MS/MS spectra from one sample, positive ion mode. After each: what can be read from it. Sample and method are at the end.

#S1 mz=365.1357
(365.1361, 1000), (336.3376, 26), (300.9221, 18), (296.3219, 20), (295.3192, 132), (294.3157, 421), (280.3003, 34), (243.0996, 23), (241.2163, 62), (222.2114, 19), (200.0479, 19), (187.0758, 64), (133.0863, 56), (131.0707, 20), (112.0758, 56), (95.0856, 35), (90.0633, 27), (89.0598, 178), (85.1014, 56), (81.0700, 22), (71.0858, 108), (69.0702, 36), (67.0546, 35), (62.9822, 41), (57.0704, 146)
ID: Tentative composition C20H22NaO5+. A better scan would help confirm this. tR 351 s.

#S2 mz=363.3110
(295.3185, 80), (294.3156, 855), (280.3003, 62), (241.2165, 177), (195.1232, 203) <C8H19O5+>, (151.0968, 68) <C6H15O4+>, (133.0863, 300), (97.1014, 43) <C7H13+>, (95.0857, 69) <C7H11+>, (91.8876, 48), (89.0598, 1000), (85.1013, 352) <C6H13+>, (81.0702, 53) <C6H9+>, (71.0859, 395) <C5H11+>, (69.0703, 86) <C5H9+>, (57.0704, 579) <C4H9+>
ID: Likely 3,6,9,12-Tetraoxatetracosan-1-ol, CCCCCCCCCCCCOCCOCCOCCOCCO or a close isomer (C20H42O5, [M+H]+). Estimated probability 0.82. tR 352 s.
Ranked candidates for C20H42O5 [M+H]+: 3,6,9,12-Tetraoxatetracosan-1-ol, CCCCCCCCCCCCOCCOCCOCCOCCO 0.82; none of these 0.18

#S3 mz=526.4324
(327.2014, 90) <C14H31O8+>, (177.1124, 145), (134.0895, 48), (133.0862, 642), (89.0597, 1000), (87.0441, 45) <C4H7O2+>, (85.1013, 305) <C6H13+>, (71.0858, 480) <C5H11+>, (69.0702, 58) <C5H9+>, (57.0703, 500) <C4H9+>
ID: [M+NH4]+ of C27H56O8; a weak lead is CCCCCCCCCCCCCOCCOCCOCCOCCOCCOCCOCCO or something close to it. Class: Organooxygen compounds. Estimated probability 0.69. tR 353 s.
Ranked candidates for C27H56O8 [M+NH4]+: CCCCCCCCCCCCCOCCOCCOCCOCCOCCOCCOCCO 0.69; CC(C)CCCCCCCCCCOCCOCCOCCOCCOCCOCCOCCO 0.04; none of these 0.27

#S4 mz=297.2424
(279.2321, 755) <C18H31O2+ (loss of H2O)>, (261.2215, 284) <C18H29O+ (loss of 2 H2O)>, (251.2370, 252) <C17H31O+ (loss of CH2O2)>, (243.2109, 209) <C18H27+ (loss of 3 H2O)>, (233.2265, 243) <C17H29+ (loss of CH2O2 + H2O)>, (183.1384, 888) <C11H19O2+>, (169.1226, 204) <C10H17O2+>, (153.1276, 657) <C10H17O+>, (149.1327, 248) <C11H17+>, (137.1329, 184) <C10H17+>, (135.1172, 592) <C10H15+>, (123.1171, 291) <C9H15+>, (121.1014, 583) <C9H13+>, (109.1014, 603) <C8H13+>, (107.0857, 487) <C8H11+>, (99.0805, 180) <C6H11O+>, (97.1013, 228) <C7H13+>, (95.0856, 905) <C7H11+>, (93.0700, 537) <C7H9+>, (83.0857, 524) <C6H11+>, (81.0701, 1000) <C6H9+>, (79.0544, 257) <C6H7+>, (71.0859, 351) <C5H11+>, (69.0702, 881) <C5H9+>, (67.0546, 668) <C5H7+>, (57.0704, 286) <C4H9+>, (55.0548, 226) <C4H7+>, (55.0184, 271) <C3H3O+>
ID: A weak lead: FA 18:2;O, C18H32O3, [M+H]+. Estimated probability 0.59. tR 354 s.

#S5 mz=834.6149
(177.1124, 94) <C8H17O4+>, (133.0863, 501) <C6H13O3+>, (131.0706, 45) <C6H11O3+>, (117.0912, 101) <C6H13O2+>, (90.0631, 41), (89.0598, 1000) <C4H9O2+>, (87.0442, 177) <C4H7O2+>, (85.1013, 210) <C6H13+>, (73.0651, 93) <C4H9O+>, (71.0858, 344) <C5H11+>, (57.0704, 349) <C4H9+>
ID: Ion C41H88NO15+, likely [M+NH4]+ of C41H84O15; structure open. Class: Organooxygen compounds. Estimated probability 0.83. tR 355 s.
Ranked candidates for C41H84O15 [M+NH4]+: CCCCCCCCCCCCCOCCOCCOCCOCCOCCOCCOCCOCCOCCOCCOCCOCCOCCOCCO 0.28; CC(C)CCCCCCCCCCOCCOCCOCCOCCOCCOCCOCCOCCOCCOCCOCCOCCOCCOCCO 0.06; none of these 0.66

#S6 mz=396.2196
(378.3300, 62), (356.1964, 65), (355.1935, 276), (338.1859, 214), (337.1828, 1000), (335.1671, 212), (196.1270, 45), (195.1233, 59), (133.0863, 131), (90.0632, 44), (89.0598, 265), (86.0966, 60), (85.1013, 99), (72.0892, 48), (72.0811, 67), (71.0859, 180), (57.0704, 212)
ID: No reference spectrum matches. No confident formula. Small ions: 133.0863 C6H13O3+, 89.0598 C4H9O2+, 86.0966 C5H12N+, 85.1013 C6H13+, 72.0811 C4H10N+, 71.0859 C5H11+, 57.0704 C4H9+. tR 356 s.

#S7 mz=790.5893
(177.1124, 97) <C8H17O4+>, (133.0863, 496) <C6H13O3+>, (117.0912, 88) <C6H13O2+>, (90.0631, 40), (89.0598, 1000) <C4H9O2+>, (87.0442, 143) <C4H7O2+>, (85.1013, 228) <C6H13+>, (73.0651, 80) <C4H9O+>, (71.0859, 356) <C5H11+>, (69.0702, 45) <C5H9+>, (57.0704, 397) <C4H9+>
ID: Ion C39H84NO14+, likely [M+NH4]+ of C39H80O14; structure open. Class: Organooxygen compounds. Estimated probability 0.90. tR 357 s.
Ranked candidates for C39H80O14 [M+NH4]+: CCCCCCCCCCCCCOCCOCCOCCOCCOCCOCCOCCOCCOCCOCCOCCOCCOCCO 0.26; CC(C)CCCCCCCCCCOCCOCCOCCOCCOCCOCCOCCOCCOCCOCCOCCOCCOCCO 0.05; none of these 0.69

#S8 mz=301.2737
(265.2526, 419) <C18H33O+ (loss of 2 H2O)>, (247.2420, 602) <C18H31+ (loss of 3 H2O)>, (205.1227, 913), (177.1640, 240), (165.0912, 1000), (163.1485, 244) <C12H19+>, (153.1276, 283) <C10H17O+>, (149.1327, 810) <C11H17+>, (139.1121, 217) <C9H15O+>, (135.1172, 491) <C10H15+>, (123.1173, 209) <C9H15+>, (121.1015, 527) <C9H13+>, (111.1171, 215) <C8H15+>, (111.0805, 293) <C7H11O+>, (109.1013, 429) <C8H13+>, (107.0857, 333) <C8H11+>, (97.1013, 545) <C7H13+>, (97.0650, 287) <C6H9O+>, (95.0856, 570) <C7H11+>, (93.0699, 334) <C7H9+>, (89.0597, 214), (85.1013, 412) <C6H13+>, (83.0857, 561) <C6H11+>, (81.0700, 706) <C6H9+>, (71.0859, 672) <C5H11+>, (69.0702, 608) <C5H9+>, (57.0704, 828) <C4H9+>, (55.0547, 289) <C4H7+>
ID: Ion C18H37O3+, likely [M+H]+ of C18H36O3; structure open. Estimated probability 0.98. tR 357 s.

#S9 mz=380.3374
(363.3105, 113) <C20H43O5+ (loss of NH3)>, (196.1267, 87), (195.1233, 990) <C8H19O5+>, (177.1124, 106), (151.0966, 71) <C6H15O4+>, (133.0863, 479), (107.0704, 72) <C4H11O3+>, (90.0631, 47), (89.0598, 1000), (85.1013, 90) <C6H13+>, (80.9480, 74), (71.0858, 127) <C5H11+>, (57.0704, 145) <C4H9+>
ID: [M+NH4]+ of C20H42O5; a weak lead is 3,6,9,12-Tetraoxatetracosan-1-ol, CCCCCCCCCCCCOCCOCCOCCOCCO or something close to it. Class: Organooxygen compounds. Estimated probability 0.68. tR 358 s.
Ranked candidates for C20H42O5 [M+NH4]+: 3,6,9,12-Tetraoxatetracosan-1-ol, CCCCCCCCCCCCOCCOCCOCCOCCO 0.68; 2-[2-[2-(2-dodecan-2-yloxyethoxy)ethoxy]ethoxy]ethanol, CCCCCCCCCCC(C)OCCOCCOCCOCCO 0.09; 2-[2-[2-(2-dodecan-3-yloxyethoxy)ethoxy]ethoxy]ethanol, CCCCCCCCCC(CC)OCCOCCOCCOCCO 0.06; none of these 0.17

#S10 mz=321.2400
(321.2406, 1000) <C18H34NaO3+ precursor>, (305.2480, 28), (179.1435, 31) <C12H19O+>, (166.0946, 135), (165.1276, 21) <C11H17O+>, (165.0914, 103), (161.1327, 42) <C12H17+>, (149.1328, 24) <C11H17+>, (147.1170, 31) <C11H15+>, (135.1170, 22) <C10H15+>, (129.0911, 26) <C7H13O2+>, (123.1170, 29) <C9H15+>, (123.0804, 22) <C8H11O+>, (121.1016, 43) <C9H13+>, (119.0859, 20) <C9H11+>, (111.1169, 45) <C8H15+>, (111.0808, 30) <C7H11O+>, (109.1014, 70) <C8H13+>, (97.1014, 41) <C7H13+>, (97.0650, 27) <C6H9O+>, (95.0857, 66) <C7H11+>, (93.0702, 33) <C7H9+>, (85.1014, 58) <C6H13+>, (83.0857, 62) <C6H11+>, (81.0700, 58) <C6H9+>, (71.0858, 101) <C5H11+>, (69.0702, 81) <C5H9+>, (57.0704, 108) <C4H9+>
ID: Tentative composition C18H34NaO3+. Another ion of the same compound would help confirm this. Estimated probability 0.74. tR 361 s.

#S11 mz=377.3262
(377.3265, 70) <C21H45O5+ precursor>, (195.1233, 376) <C8H19O5+>, (177.1126, 72), (151.0966, 69) <C6H15O4+>, (133.0863, 419), (107.0704, 51) <C4H11O3+>, (90.0631, 43), (89.0598, 1000), (85.1013, 464) <C6H13+>, (71.0859, 711) <C5H11+>, (69.0703, 50) <C5H9+>, (57.0704, 774) <C4H9+>
ID: [M+H]+ of C21H44O5; a weak lead is 2-[2-[2-(2-tridecoxyethoxy)ethoxy]ethoxy]ethanol, CCCCCCCCCCCCCOCCOCCOCCOCCO or something close to it. Estimated probability 0.58. tR 362 s.
Ranked candidates for C21H44O5 [M+H]+: 2-[2-[2-(2-tridecoxyethoxy)ethoxy]ethoxy]ethanol, CCCCCCCCCCCCCOCCOCCOCCOCCO 0.58; none of these 0.42

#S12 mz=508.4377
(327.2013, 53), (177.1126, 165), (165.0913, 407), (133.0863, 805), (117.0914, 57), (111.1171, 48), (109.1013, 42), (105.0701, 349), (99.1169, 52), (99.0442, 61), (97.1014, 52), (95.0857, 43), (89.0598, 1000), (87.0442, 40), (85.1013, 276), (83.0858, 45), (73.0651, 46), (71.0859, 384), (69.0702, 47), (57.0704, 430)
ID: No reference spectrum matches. No confident formula. Small ions: 165.0913 C10H13O2+, 133.0863 C6H13O3+, 117.0914 C6H13O2+, 105.0701 C8H9+, 99.1169 C7H15+, 99.0442 C5H7O2+, 97.1014 C7H13+, 89.0598 C4H9O2+, 85.1013 C6H13+, 71.0859 C5H11+, 57.0704 C4H9+. tR 364 s.

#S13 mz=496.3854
(297.1547, 124) <C12H25O8+>, (251.1491, 84) <C11H23O6+>, (235.1175, 48) <C10H19O6+>, (177.1122, 47) <C8H17O4+>, (175.0968, 40) <C8H15O4+>, (163.0966, 45) <C7H15O4+>, (155.0108, 42), (147.1019, 94) <C7H15O3+>, (147.0655, 87) <C6H11O4+>, (133.0864, 279) <C6H13O3+>, (131.0707, 71) <C6H11O3+>, (111.1170, 48) <C8H15+>, (103.0755, 252) <C5H11O2+>, (103.0391, 1000) <C4H7O3+>, (97.1014, 60) <C7H13+>, (89.0598, 463) <C4H9O2+>, (87.0443, 217) <C4H7O2+>, (85.1013, 331) <C6H13+>, (71.0859, 468) <C5H11+>, (69.0702, 84) <C5H9+>, (59.0496, 216) <C3H7O+>, (57.0704, 439) <C4H9+>
ID: [M+NH4]+ of C25H50O8; a weak lead is CCCCCCCCCCCCCOCCOCCOCCOCCOCCOCC(=O)O or something close to it. Class: Carboxylic acids and derivatives. Estimated probability 0.60. tR 364 s.
Ranked candidates for C25H50O8 [M+NH4]+: CCCCCCCCCCCCCOCCOCCOCCOCCOCCOCC(=O)O 0.60; none of these 0.40

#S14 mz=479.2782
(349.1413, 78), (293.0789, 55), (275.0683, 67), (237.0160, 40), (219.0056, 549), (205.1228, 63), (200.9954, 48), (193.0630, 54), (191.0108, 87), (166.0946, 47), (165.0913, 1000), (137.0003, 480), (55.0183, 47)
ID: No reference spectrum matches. Ranked ion formulas (unconfirmed): C23H44O8P+ (89% of fragment height). Small ions: 165.0913 C10H13O2+. tR 365 s.

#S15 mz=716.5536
(418.2416, 78), (417.2384, 131), (344.2264, 50), (343.2222, 148), (177.1125, 134) <C8H17O4+>, (133.0863, 548) <C6H13O3+>, (117.0913, 93) <C6H13O2+>, (103.0391, 158) <C4H7O3+>, (90.0633, 42), (89.0598, 1000) <C4H9O2+>, (87.0442, 119) <C4H7O2+>, (85.1013, 279) <C6H13+>, (83.0858, 48) <C6H11+>, (73.0652, 46) <C4H9O+>, (71.0858, 387) <C5H11+>, (69.0704, 47) <C5H9+>, (57.0704, 371) <C4H9+>
ID: [M+NH4]+ of C36H74O12; a weak lead is CCCCCCCCCCCCCCOCCOCCOCCOCCOCCOCCOCCOCCOCCOCCOCCO or something close to it. Class: Organooxygen compounds. Estimated probability 0.55. tR 366 s.
Ranked candidates for C36H74O12 [M+NH4]+: CCCCCCCCCCCCCCOCCOCCOCCOCCOCCOCCOCCOCCOCCOCCOCCO 0.55; none of these 0.45

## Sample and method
Sample origin: Homo sapiens
Mass spectrometer: Q Exactive
Study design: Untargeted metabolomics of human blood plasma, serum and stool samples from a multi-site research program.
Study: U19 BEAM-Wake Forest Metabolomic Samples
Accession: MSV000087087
